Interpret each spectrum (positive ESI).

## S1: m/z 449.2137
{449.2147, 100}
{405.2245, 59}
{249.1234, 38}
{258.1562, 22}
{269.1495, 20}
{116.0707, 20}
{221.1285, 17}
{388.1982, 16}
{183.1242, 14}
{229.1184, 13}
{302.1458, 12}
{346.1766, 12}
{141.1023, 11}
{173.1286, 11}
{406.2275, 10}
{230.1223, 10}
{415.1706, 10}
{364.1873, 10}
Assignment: C20H29N6O6+; most likely C20H28N6O6 as [M+H]+. No structure assigned. This scan alone may not settle the call. Observed at 1.7 min.
Peaks: 449.2147 C20H29N6O6+ precursor; 405.2245 C19H29N6O4+; 388.1982 C19H26N5O4+; 364.1873 C18H26N3O5+; 346.1766 C18H24N3O4+; 302.1458 C11H20N5O5+; 269.1495 C13H21N2O4+; 258.1562 C10H20N5O3+; 249.1234 C13H17N2O3+; 229.1184 C10H17N2O4+; 221.1285 C12H17N2O2+; 183.1242 C8H15N4O+; 173.1286 C8H17N2O2+; 141.1023 C7H13N2O+; 116.0707 C5H10NO2+

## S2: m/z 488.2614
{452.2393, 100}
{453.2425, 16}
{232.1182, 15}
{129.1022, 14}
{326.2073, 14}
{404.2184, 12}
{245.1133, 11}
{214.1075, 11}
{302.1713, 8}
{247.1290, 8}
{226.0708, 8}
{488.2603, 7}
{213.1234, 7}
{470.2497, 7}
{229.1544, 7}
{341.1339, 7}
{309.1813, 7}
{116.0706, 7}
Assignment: Best ion formula, uncertain: C22H38N3O9+. Observed at 1.5 min.
Peaks: 488.2603 C22H38N3O9+ precursor; 470.2497 C22H36N3O8+; 452.2393 C22H34N3O7+; 404.2184 C21H30N3O5+; 341.1339 C15H21N2O7+; 326.2073 C16H28N3O4+; 309.1813 C16H25N2O4+; 302.1713 C13H24N3O5+; 247.1290 C10H19N2O5+; 245.1133 C10H17N2O5+; 232.1182 C10H18NO5+; 229.1544 C11H21N2O3+; 226.0708 C10H12NO5+; 214.1075 C10H16NO4+; 213.1234 C10H17N2O3+; 129.1022 C6H13N2O+; 116.0706 C5H10NO2+

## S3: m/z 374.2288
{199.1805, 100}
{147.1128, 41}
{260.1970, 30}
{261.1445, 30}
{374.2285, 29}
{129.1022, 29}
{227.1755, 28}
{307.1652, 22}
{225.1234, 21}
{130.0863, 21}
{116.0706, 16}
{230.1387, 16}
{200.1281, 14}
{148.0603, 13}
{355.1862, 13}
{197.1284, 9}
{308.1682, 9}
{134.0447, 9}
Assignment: C17H32N3O6+; most likely C17H31N3O6 as [M+H]+. No structure assigned. This scan alone may not settle the call. Observed at 1.5 min.
Peaks: 374.2285 C17H32N3O6+ precursor; 307.1652 C16H23N2O4+; 261.1445 C11H21N2O5+; 260.1970 C12H26N3O3+; 230.1387 C11H20NO4+; 227.1755 C12H23N2O2+; 225.1234 C11H17N2O3+; 200.1281 C10H18NO3+; 199.1805 C11H23N2O+; 197.1284 C10H17N2O2+; 148.0603 C5H10NO4+; 147.1128 C6H15N2O2+; 134.0447 C4H8NO4+; 130.0863 C6H12NO2+; 129.1022 C6H13N2O+; 116.0706 C5H10NO2+

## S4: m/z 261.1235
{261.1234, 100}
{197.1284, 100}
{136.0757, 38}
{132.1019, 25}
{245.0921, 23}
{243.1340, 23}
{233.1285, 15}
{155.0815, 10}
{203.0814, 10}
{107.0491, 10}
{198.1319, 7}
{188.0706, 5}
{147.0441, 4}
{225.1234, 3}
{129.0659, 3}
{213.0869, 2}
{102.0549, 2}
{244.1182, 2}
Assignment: Composition C14H17N2O3+; not identified further. Observed at 1.4 min.

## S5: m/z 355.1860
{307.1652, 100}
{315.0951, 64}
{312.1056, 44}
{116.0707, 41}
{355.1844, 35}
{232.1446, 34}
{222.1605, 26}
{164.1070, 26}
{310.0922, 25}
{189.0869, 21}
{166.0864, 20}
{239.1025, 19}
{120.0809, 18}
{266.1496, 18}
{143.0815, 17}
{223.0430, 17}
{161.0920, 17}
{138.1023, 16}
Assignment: C17H27N2O6+; most likely C17H26N2O6 as [M+H]+. No structure assigned. This scan alone may not settle the call. Observed at 1.3 min.
Peaks: 355.1844 C17H27N2O6+ precursor; 307.1652 C16H23N2O4+; 239.1025 C11H15N2O4+; 222.1605 C14H22O2+•; 189.0869 C7H13N2O4+; 166.0864 C9H12NO2+; 164.1070 C10H14NO+; 161.0920 C6H13N2O3+; 143.0815 C6H11N2O2+; 116.0707 C5H10NO2+

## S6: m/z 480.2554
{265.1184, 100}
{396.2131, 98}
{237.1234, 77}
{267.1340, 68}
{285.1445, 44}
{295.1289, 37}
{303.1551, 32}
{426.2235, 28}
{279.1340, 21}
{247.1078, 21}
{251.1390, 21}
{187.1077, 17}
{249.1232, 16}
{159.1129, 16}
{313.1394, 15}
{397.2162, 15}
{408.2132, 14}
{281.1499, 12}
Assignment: Precursor loses 3 H2O to 426.2235. Small ions: 159.1129 C7H15N2O2+. Observed at 1.8 min.

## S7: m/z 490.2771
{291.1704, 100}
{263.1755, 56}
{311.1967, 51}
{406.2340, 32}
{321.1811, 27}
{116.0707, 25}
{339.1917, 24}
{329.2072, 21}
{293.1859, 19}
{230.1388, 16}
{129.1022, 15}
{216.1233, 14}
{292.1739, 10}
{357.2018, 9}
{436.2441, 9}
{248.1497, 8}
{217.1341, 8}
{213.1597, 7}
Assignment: Best ion formula, uncertain: C22H40N3O9+. This scan alone may not settle the call. Observed at 1.8 min.
Peaks: 436.2441 C22H34N3O6+; 406.2340 C21H32N3O5+; 357.2018 C17H29N2O6+; 339.1917 C17H27N2O5+; 329.2072 C16H29N2O5+; 311.1967 C16H27N2O4+; 293.1859 C16H25N2O3+; 263.1755 C15H23N2O2+; 248.1497 C11H22NO5+; 230.1388 C11H20NO4+; 217.1341 C13H17N2O+; 216.1233 C10H18NO4+; 213.1597 C11H21N2O2+; 129.1022 C6H13N2O+; 116.0707 C5H10NO2+

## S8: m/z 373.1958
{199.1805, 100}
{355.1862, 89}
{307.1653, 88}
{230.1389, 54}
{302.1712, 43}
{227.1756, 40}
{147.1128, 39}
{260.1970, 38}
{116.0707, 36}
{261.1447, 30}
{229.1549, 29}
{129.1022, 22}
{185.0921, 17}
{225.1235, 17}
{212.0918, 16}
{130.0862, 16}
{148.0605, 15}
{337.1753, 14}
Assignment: C17H29N2O7+; most likely C17H28N2O7 as [M+H]+. No structure assigned. Class: Carboxylic acids and derivatives. Observed at 1.5 min.
Peaks: 355.1862 C17H27N2O6+; 337.1753 C17H25N2O5+; 307.1653 C16H23N2O4+; 261.1447 C11H21N2O5+; 230.1389 C11H20NO4+; 229.1549 C11H21N2O3+; 227.1756 C12H23N2O2+; 225.1235 C11H17N2O3+; 212.0918 C10H14NO4+; 199.1805 C11H23N2O+; 185.0921 C8H13N2O3+; 148.0605 C5H10NO4+; 147.1128 C6H15N2O2+; 130.0862 C6H12NO2+; 129.1022 C6H13N2O+; 116.0707 C5H10NO2+

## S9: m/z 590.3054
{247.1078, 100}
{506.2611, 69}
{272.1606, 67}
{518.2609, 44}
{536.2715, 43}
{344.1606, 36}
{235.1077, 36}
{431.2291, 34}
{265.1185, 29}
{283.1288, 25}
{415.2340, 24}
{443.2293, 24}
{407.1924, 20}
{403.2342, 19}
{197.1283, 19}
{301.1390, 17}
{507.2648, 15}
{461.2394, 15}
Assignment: No annotation. Observed at 1.5 min.

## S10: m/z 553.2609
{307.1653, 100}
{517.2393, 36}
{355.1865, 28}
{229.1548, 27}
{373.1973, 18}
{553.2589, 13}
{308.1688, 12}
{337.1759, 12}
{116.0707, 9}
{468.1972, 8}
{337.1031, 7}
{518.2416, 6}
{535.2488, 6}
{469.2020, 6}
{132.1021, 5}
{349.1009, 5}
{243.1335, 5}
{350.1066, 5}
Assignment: Best ion formula, uncertain: C22H38N6NaO9+. This ion alone may not settle the call. Observed at 1.3 min.
Peaks: 553.2589 C22H38N6NaO9+ precursor; 535.2488 C22H36N6NaO8+; 469.2020 C17H30N6NaO8+; 350.1066 C12H17N5NaO6+; 349.1009 C14H18N2NaO7+; 337.1759 C17H25N2O5+; 337.1031 C15H17N2O7+; 307.1653 C16H23N2O4+; 229.1548 C11H21N2O3+; 132.1021 C6H14NO2+; 116.0707 C5H10NO2+

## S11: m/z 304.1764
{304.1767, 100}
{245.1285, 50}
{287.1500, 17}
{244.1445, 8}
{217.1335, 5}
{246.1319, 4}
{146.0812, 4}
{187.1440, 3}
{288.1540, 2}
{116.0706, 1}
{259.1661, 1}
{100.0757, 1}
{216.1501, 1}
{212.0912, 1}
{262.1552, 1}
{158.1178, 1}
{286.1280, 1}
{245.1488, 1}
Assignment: [M+H]+ of C15H21N5O2; a weak lead is N=C(N)NCCCC1NC(=O)C(Cc2ccccc2)NC1=O or something close to it. Class: Carboxylic acids and derivatives. Observed at 1.3 min.
Peaks: 304.1767 C15H22N5O2+ precursor; 287.1500 C15H19N4O2+; 245.1285 C14H17N2O2+; 244.1445 C14H18N3O+; 217.1335 C13H17N2O+; 187.1440 C9H19N2O2+
Ranked candidates for C15H21N5O2 [M+H]+: N=C(N)NCCCC1NC(=O)C(Cc2ccccc2)NC1=O 66%; not listed 34%

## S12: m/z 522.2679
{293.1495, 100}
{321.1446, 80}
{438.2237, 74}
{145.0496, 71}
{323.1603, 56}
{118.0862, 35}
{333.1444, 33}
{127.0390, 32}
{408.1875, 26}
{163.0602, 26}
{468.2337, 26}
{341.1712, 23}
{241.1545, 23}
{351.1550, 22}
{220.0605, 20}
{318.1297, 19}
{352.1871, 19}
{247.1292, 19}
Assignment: Small ions: 163.0602 C6H11O5+, 145.0496 C6H9O4+, 127.0390 C6H7O3+, 118.0862 C5H12NO2+. Possible markers: 163.0602 (hexose oxonium). Observed at 1.8 min.

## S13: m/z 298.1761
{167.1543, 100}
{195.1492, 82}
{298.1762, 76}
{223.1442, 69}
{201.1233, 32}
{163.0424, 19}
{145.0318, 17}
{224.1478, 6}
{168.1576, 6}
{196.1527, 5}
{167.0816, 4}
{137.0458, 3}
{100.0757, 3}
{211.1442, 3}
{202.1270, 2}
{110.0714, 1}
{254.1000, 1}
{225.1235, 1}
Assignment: Best ion formula, uncertain: C14H24N3O4+. Observed at 1.4 min.
Peaks: 298.1762 C14H24N3O4+ precursor; 223.1442 C12H19N2O2+; 201.1233 C9H17N2O3+; 195.1492 C11H19N2O+; 167.1543 C10H19N2+; 167.0816 C8H11N2O2+

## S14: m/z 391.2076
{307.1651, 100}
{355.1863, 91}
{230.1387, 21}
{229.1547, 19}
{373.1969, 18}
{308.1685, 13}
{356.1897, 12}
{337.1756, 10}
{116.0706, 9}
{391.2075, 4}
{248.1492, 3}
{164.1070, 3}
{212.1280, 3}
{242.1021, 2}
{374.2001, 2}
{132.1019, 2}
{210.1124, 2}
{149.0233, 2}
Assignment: Best ion formula, uncertain: C17H31N2O8+. Observed at 1.3 min.
Peaks: 391.2075 C17H31N2O8+ precursor; 373.1969 C17H29N2O7+; 355.1863 C17H27N2O6+; 337.1756 C17H25N2O5+; 307.1651 C16H23N2O4+; 230.1387 C11H20NO4+; 229.1547 C11H21N2O3+; 116.0706 C5H10NO2+

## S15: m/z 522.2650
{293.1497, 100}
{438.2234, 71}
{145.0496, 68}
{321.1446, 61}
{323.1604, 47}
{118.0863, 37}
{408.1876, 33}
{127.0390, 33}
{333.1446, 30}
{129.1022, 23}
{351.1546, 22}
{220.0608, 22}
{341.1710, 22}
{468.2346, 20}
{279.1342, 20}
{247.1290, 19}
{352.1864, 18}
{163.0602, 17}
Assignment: Precursor loses 3 H2O to 468.2346. Small ions: 163.0602 C6H11O5+, 145.0496 C6H9O4+, 129.1022 C6H13N2O+, 127.0390 C6H7O3+, 118.0863 C5H12NO2+. Possible markers: 163.0602 (hexose oxonium). Observed at 1.8 min.

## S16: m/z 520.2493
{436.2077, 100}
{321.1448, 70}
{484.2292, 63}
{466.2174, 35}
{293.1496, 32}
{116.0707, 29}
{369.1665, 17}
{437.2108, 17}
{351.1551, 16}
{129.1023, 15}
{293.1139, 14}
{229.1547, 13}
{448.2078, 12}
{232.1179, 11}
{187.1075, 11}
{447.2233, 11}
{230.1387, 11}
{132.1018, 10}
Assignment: Precursor loses 2 H2O to 484.2292, 3 H2O to 466.2174. Small ions: 132.1018 C6H14NO2+, 129.1023 C6H13N2O+, 116.0707 C5H10NO2+. Observed at 1.3 min.

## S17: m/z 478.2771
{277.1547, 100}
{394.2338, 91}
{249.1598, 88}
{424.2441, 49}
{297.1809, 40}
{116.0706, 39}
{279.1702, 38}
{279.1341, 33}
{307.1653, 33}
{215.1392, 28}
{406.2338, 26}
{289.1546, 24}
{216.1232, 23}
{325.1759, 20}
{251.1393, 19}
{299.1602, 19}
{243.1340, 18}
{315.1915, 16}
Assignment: C21H40N3O9+; most likely C21H39N3O9 as [M+H]+. No structure assigned. Observed at 1.7 min.
Peaks: 424.2441 C21H34N3O6+; 406.2338 C21H32N3O5+; 394.2338 C20H32N3O5+; 315.1915 C15H27N2O5+; 299.1602 C14H23N2O5+; 297.1809 C15H25N2O4+; 251.1393 C13H19N2O3+; 249.1598 C14H21N2O2+; 243.1340 C11H19N2O4+; 216.1232 C10H18NO4+; 215.1392 C10H19N2O3+; 116.0706 C5H10NO2+
Ranked candidates for C21H39N3O9 [M+H]+: CC(C)C(NC(=O)C(NC(=O)C(NCC(=O)C(O)C(O)C(O)CO)C(C)C)C(C)C)C(=O)O (in silico) 12%; not listed 88%

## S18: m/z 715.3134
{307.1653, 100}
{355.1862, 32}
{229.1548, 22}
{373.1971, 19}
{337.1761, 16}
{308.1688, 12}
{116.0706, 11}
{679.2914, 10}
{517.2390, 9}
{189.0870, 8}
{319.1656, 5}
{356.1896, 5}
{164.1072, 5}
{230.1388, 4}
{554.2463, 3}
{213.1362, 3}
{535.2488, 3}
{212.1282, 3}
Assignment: Small ions: 116.0706 C5H10NO2+. Formula candidates: C42H43N4O7+ (100% of fragment height). Observed at 1.4 min.

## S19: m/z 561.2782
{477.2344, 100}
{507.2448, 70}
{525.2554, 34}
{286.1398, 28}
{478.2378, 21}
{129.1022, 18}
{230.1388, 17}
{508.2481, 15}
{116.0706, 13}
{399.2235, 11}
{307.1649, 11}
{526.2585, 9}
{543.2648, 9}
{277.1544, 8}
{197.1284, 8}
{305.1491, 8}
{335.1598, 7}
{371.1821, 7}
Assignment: Precursor loses 2 H2O to 525.2554, 3 H2O to 507.2448. Small ions: 129.1022 C6H13N2O+, 116.0706 C5H10NO2+. Formula candidates: C24H41N4O11+ (96% of fragment height). Observed at 1.7 min.

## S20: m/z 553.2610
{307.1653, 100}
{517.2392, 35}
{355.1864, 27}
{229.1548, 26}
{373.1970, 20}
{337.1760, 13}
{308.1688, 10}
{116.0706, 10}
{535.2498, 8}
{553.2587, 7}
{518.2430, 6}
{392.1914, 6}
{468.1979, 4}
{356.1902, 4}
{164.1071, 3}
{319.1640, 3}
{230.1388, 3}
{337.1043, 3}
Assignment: Best ion formula, uncertain: C22H38N6NaO9+. This ion alone may not settle the call. Observed at 1.4 min.
Peaks: 553.2587 C22H38N6NaO9+ precursor; 535.2498 C22H36N6NaO8+; 468.1979 C21H30N3O9+; 337.1760 C17H25N2O5+; 307.1653 C16H23N2O4+; 229.1548 C11H21N2O3+; 116.0706 C5H10NO2+

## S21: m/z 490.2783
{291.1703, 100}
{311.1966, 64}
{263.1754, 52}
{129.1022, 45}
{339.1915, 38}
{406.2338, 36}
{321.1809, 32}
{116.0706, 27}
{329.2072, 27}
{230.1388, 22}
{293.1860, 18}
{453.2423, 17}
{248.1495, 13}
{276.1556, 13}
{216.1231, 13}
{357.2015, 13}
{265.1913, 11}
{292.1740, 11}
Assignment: Best ion formula, uncertain: C22H40N3O9+. This scan alone may not settle the call. Observed at 1.7 min.
Peaks: 406.2338 C21H32N3O5+; 357.2015 C17H29N2O6+; 339.1915 C17H27N2O5+; 329.2072 C16H29N2O5+; 311.1966 C16H27N2O4+; 293.1860 C16H25N2O3+; 276.1556 C11H22N3O5+; 265.1913 C15H25N2O2+; 263.1754 C15H23N2O2+; 248.1495 C11H22NO5+; 230.1388 C11H20NO4+; 216.1231 C10H18NO4+; 129.1022 C6H13N2O+; 116.0706 C5H10NO2+

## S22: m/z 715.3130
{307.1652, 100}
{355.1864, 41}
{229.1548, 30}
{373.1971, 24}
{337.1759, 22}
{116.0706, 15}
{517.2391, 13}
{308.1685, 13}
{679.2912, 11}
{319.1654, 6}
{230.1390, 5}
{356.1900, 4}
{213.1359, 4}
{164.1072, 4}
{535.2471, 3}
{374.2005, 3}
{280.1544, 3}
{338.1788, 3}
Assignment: Precursor loses 2 H2O to 679.2912. Small ions: 116.0706 C5H10NO2+. Observed at 1.3 min.

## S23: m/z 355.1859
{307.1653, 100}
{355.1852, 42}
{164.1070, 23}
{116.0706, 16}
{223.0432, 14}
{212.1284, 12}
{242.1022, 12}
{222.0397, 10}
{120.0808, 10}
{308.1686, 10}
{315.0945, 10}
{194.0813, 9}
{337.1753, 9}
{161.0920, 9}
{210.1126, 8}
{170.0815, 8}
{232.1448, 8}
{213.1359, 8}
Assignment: Best ion formula, uncertain: C17H27N2O6+. This scan alone may not settle the call. Observed at 1.4 min.
Peaks: 355.1852 C17H27N2O6+ precursor; 337.1753 C17H25N2O5+; 307.1653 C16H23N2O4+; 242.1022 C11H16NO5+; 212.1284 C11H18NO3+; 210.1126 C11H16NO3+; 194.0813 C10H12NO3+; 170.0815 C8H12NO3+; 164.1070 C10H14NO+; 161.0920 C6H13N2O3+; 116.0706 C5H10NO2+

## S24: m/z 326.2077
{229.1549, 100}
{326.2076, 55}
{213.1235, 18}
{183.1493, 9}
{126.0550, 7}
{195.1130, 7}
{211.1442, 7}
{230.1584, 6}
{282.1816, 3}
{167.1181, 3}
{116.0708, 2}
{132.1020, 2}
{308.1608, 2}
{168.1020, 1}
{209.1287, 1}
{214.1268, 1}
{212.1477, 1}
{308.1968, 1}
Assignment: [M+H]+ of C16H27N3O4; a weak lead is Pro-Pro-Ile, CCC(C)C(NC(=O)C1CCCN1C(=O)C1CCCN1)C(=O)O or something close to it. Class: Polypeptides. Observed at 1.4 min.
Peaks: 326.2076 C16H28N3O4+ precursor; 229.1549 C11H21N2O3+; 213.1235 C10H17N2O3+; 211.1442 C11H19N2O2+; 195.1130 C10H15N2O2+; 183.1493 C10H19N2O+; 126.0550 C6H8NO2+
Ranked candidates for C16H27N3O4 [M+H]+: Pro-Ile-Pro, CCC(C)C(NC(=O)C1CCCN1)C(=O)N1CCCC1C(=O)O 20%; Pro-Pro-Ile, CCC(C)C(NC(=O)C1CCCN1C(=O)C1CCCN1)C(=O)O 11%; Pro-Leu-Pro, CC(C)CC(NC(=O)C1CCCN1)C(=O)N1CCCC1C(=O)O 8%; Pro-Pro-Leu, CC(C)CC(NC(=O)C1CCCN1C(=O)C1CCCN1)C(=O)O 5%; not listed 56%

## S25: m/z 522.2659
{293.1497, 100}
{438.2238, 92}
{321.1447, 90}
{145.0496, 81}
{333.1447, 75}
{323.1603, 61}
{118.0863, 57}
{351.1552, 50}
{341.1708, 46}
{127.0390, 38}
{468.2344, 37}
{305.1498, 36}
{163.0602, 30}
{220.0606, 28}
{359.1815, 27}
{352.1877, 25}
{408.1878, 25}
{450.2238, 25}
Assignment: Precursor loses 3 H2O to 468.2344. Small ions: 163.0602 C6H11O5+, 145.0496 C6H9O4+, 127.0390 C6H7O3+, 118.0863 C5H12NO2+. Possible markers: 163.0602 (hexose oxonium). Observed at 1.6 min.

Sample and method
Sample origin: Actinobacteria bacterium OK074
Acquired on: Q Exactive
Medium: R2A
Extract: methanol-water (1:1)
Strain: Actinobacteria bacterium OK074
Material: culture supernatant
Method: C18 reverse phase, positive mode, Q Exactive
Dataset: Populus trees 153 microbial isolates
Tags: Populus tree, Plant-microbiome
